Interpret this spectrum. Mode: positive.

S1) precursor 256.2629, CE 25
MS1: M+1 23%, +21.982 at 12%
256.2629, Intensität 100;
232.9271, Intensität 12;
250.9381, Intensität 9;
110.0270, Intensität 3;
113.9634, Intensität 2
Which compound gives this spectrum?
Tentative composition C16H34NO+. Another ion of the same compound would help confirm this. RT = 22.2 min

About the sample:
Instrument: Thermo Q Exactive Plus Orbitrap
Method: positive mode, reversed phase C18
Run type: pooled QC
Sample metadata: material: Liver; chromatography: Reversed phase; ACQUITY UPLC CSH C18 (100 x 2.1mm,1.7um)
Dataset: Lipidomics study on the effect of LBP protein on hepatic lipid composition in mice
